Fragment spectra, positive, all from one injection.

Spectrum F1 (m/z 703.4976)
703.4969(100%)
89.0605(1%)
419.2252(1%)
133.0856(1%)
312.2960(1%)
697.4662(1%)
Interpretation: Ion C36H72NaO11+, likely [M+Na]+ of C36H72O11; structure open. Eluted at 7.9 min.
Peaks: 89.0605: C4H9O2+; 419.2252: C18H36NaO9+; 703.4969: precursor
Chance of each structure for C36H72O11 [M+Na]+: CCCCCCCCCCCCCCCCCC(=O)OCCOCCOCCOCCOCCOCCOCCOCCOCCO (0.41); CCCCCCCCCCCCCCCCOCCOCCOCCOCCOCCOCCOCCOCCOCCOC(C)=O (0.04); CCCCCCCCCCCCCCCCCCOCCOCCOCCOCCOCCOCCOCCC(=O)OCC(O)CO (0.03); other (0.52)

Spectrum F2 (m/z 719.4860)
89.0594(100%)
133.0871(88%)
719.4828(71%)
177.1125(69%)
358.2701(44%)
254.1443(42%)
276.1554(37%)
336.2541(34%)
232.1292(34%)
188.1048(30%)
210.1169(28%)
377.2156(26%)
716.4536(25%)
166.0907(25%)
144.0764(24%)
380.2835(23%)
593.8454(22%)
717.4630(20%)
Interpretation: Fragments with one fitting formula: 144.0764 C5H10N3O2+, 89.0594 C4H9O2+. Eluted at 7.9 min.

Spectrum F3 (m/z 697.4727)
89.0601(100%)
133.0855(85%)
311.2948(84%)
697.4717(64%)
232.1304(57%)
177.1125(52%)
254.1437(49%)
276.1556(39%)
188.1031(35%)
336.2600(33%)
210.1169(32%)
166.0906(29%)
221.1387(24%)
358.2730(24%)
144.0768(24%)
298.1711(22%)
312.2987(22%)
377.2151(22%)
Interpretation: Fragments with one fitting formula: 144.0768 C5H10N3O2+, 89.0601 C4H9O2+. Eluted at 7.9 min.

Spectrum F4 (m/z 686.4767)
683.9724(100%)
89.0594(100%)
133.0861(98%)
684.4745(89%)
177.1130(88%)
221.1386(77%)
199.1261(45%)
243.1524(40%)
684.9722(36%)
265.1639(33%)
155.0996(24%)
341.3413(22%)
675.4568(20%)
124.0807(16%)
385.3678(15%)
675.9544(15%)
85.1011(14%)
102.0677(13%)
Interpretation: Fragments with one fitting formula: 89.0594 C4H9O2+, 85.1011 C6H13+. Eluted at 7.9 min.

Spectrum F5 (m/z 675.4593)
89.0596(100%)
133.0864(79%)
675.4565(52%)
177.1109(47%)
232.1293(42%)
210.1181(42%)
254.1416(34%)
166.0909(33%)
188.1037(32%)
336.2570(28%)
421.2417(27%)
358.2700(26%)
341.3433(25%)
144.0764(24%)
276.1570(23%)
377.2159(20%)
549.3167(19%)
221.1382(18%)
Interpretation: Fragments with one fitting formula: 144.0764 C5H10N3O2+, 89.0596 C4H9O2+. Eluted at 7.9 min.

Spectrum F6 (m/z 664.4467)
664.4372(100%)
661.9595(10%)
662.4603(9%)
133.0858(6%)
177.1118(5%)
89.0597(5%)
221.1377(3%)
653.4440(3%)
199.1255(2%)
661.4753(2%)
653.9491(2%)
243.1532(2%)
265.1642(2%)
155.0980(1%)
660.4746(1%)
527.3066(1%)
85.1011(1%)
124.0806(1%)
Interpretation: Fragments with one fitting formula: 89.0597 C4H9O2+, 85.1011 C6H13+. Eluted at 8.0 min.

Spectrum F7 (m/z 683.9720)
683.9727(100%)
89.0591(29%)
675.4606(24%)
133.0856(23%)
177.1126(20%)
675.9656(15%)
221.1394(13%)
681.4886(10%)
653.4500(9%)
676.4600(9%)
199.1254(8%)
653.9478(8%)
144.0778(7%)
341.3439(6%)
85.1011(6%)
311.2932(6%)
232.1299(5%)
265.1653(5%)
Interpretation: Fragments with one fitting formula: 89.0591 C4H9O2+, 85.1011 C6H13+. Eluted at 8.0 min.

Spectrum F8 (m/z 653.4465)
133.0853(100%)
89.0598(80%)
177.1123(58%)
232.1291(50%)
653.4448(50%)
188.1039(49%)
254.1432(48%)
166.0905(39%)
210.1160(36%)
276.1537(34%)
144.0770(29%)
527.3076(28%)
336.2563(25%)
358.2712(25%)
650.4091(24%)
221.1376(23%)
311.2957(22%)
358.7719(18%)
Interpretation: Fragments with one fitting formula: 89.0598 C4H9O2+. Eluted at 8.0 min.

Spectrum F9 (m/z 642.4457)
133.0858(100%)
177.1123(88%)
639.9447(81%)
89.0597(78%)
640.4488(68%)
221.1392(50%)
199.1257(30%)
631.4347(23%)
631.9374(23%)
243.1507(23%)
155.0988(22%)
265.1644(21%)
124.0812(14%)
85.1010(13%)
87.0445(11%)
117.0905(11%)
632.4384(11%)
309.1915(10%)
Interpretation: Fragments with one fitting formula: 89.0597 C4H9O2+, 87.0445 C4H7O2+, 85.1010 C6H13+. Eluted at 8.0 min.

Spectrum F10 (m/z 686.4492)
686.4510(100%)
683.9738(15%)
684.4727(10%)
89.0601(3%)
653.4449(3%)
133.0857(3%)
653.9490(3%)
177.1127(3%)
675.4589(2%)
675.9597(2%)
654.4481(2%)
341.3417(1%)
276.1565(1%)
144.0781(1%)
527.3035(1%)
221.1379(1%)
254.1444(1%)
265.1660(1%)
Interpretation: Fragments with one fitting formula: 89.0601 C4H9O2+. Eluted at 8.0 min.

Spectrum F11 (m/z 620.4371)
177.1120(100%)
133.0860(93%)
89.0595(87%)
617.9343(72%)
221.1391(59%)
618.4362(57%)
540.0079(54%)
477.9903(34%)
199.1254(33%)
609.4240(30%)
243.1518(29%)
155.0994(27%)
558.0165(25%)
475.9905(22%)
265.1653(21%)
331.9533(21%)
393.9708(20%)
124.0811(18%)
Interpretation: Best ion formula, uncertain: C32H62NO10+. This spectrum alone may not be enough to confirm it. Eluted at 8.0 min.

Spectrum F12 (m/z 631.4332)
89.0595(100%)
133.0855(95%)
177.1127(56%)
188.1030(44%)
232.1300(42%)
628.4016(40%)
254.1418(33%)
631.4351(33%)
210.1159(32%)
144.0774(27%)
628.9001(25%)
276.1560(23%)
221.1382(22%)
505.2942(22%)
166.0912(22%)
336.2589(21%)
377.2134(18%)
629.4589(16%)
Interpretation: Fragments with one fitting formula: 89.0595 C4H9O2+. Eluted at 8.0 min.

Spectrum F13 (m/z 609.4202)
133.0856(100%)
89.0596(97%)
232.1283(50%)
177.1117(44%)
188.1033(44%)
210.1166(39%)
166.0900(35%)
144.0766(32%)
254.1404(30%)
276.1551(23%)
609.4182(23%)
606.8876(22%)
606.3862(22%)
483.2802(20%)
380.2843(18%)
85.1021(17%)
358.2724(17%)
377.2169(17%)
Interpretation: Fragments with one fitting formula: 144.0766 C5H10N3O2+, 89.0596 C4H9O2+. Eluted at 8.0 min.

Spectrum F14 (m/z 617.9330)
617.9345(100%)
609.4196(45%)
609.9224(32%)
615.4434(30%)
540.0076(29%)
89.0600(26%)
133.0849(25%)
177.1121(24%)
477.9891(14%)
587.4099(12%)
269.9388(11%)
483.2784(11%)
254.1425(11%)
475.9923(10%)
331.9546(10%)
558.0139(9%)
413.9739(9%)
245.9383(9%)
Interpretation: Likely inorganic or metal-containing ion. This scan alone may not settle the call. Eluted at 8.0 min.

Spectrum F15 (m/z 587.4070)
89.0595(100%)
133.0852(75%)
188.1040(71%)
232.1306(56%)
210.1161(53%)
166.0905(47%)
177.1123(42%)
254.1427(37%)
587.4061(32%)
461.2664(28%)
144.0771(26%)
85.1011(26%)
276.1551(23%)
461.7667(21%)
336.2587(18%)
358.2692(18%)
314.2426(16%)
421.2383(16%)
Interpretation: Fragments with one fitting formula: 89.0595 C4H9O2+, 85.1011 C6H13+. Eluted at 8.0 min.

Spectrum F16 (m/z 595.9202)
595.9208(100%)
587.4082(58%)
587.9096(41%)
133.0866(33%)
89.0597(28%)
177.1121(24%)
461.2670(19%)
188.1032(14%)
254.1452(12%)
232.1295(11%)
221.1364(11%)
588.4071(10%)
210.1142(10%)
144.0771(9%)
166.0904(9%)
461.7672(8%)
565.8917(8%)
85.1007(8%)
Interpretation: Fragments with one fitting formula: 89.0597 C4H9O2+, 85.1007 C6H13+. Eluted at 8.0 min.

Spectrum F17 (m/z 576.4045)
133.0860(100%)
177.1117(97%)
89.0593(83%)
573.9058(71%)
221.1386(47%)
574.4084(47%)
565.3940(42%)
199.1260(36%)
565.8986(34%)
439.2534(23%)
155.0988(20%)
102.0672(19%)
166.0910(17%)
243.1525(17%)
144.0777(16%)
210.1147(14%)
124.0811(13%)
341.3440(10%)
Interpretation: Fragments with one fitting formula: 89.0593 C4H9O2+. Eluted at 8.0 min.

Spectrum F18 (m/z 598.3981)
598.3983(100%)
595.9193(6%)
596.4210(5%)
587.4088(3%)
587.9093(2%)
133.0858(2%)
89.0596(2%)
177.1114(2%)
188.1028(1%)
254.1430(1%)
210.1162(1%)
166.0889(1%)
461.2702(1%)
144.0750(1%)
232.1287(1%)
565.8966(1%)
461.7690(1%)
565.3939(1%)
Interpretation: Fragments with one fitting formula: 89.0596 C4H9O2+. Eluted at 8.0 min.

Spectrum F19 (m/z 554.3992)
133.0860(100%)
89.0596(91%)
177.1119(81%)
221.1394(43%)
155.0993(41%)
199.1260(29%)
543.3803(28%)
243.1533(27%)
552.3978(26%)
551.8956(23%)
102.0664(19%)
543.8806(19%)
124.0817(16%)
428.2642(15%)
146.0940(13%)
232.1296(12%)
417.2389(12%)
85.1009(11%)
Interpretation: Fragments with one fitting formula: 89.0596 C4H9O2+, 85.1009 C6H13+. Eluted at 8.0 min.

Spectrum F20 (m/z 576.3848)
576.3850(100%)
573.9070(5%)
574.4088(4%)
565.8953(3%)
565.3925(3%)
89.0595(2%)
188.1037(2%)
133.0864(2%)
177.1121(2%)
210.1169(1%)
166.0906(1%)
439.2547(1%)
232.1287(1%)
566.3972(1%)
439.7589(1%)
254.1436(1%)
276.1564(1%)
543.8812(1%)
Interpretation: Fragments with one fitting formula: 89.0595 C4H9O2+. Eluted at 8.1 min.

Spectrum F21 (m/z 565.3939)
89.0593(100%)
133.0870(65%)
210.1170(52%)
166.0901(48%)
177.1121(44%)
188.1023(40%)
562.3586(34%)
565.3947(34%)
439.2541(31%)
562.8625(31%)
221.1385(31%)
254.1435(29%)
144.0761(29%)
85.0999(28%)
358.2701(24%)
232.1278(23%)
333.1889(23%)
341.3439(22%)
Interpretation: Fragments with one fitting formula: 144.0761 C5H10N3O2+, 89.0593 C4H9O2+. Eluted at 8.1 min.

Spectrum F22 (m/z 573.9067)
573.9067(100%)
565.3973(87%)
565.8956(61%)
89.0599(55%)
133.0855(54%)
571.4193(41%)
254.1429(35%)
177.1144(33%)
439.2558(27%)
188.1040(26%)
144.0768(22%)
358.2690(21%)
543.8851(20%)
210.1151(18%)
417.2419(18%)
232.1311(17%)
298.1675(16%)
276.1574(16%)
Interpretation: Fragments with one fitting formula: 144.0768 C5H10N3O2+, 89.0599 C4H9O2+. Eluted at 8.1 min.

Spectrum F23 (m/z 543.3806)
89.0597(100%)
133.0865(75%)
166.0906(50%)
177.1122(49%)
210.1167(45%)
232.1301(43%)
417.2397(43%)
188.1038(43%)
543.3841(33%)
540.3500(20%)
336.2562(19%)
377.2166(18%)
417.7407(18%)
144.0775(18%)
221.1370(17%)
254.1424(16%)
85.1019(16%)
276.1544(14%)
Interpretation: Fragments with one fitting formula: 89.0597 C4H9O2+, 85.1019 C6H13+. Eluted at 8.1 min.

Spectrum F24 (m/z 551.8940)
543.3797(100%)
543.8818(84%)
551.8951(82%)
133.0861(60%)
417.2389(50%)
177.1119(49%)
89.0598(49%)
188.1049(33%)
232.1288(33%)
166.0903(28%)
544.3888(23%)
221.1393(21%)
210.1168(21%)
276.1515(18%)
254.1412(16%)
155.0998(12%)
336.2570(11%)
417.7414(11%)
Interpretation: Fragments with one fitting formula: 89.0598 C4H9O2+. Eluted at 8.1 min.

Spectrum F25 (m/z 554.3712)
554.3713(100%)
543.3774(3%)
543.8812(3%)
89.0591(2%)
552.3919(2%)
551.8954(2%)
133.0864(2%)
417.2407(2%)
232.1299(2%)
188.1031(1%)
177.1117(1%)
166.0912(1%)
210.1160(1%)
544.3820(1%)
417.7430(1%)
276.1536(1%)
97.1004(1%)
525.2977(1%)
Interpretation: Fragments with one fitting formula: 97.1004 C7H13+, 89.0591 C4H9O2+. Eluted at 8.1 min.
